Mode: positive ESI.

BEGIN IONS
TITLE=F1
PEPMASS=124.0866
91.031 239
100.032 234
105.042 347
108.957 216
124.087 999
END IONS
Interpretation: Composition C6H10N3+; not identified further. A better scan would help confirm this. Retention 5.9 min.

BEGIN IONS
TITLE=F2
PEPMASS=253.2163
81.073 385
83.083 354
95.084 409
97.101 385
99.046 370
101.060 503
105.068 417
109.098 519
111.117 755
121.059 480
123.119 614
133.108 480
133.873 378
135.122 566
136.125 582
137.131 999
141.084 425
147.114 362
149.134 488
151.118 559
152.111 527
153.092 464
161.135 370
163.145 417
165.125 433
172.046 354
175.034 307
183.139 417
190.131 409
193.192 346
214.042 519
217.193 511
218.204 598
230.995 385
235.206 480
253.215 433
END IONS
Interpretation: Composition C16H29O2+; not identified further. Some main peaks are unassigned, so the spectrum may be mixed. Retention 6.0 min.

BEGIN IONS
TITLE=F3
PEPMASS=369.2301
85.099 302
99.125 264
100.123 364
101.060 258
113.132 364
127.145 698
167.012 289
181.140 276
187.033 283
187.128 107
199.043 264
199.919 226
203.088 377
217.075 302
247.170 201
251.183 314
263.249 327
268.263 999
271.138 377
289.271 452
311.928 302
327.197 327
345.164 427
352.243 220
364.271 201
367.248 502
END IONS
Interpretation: Tentative composition C17H37O6S+. Another ion of the same compound would help confirm this. Retention 6.0 min.

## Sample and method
Species: Homo sapiens
Mass spectrometer: maXis
Sample metadata: method: C18 positive ESI, maXis Q-TOF; treatment: common beauty products applied; material: skin swab, Armpit; time: week 5; clinical group: healthy
Study: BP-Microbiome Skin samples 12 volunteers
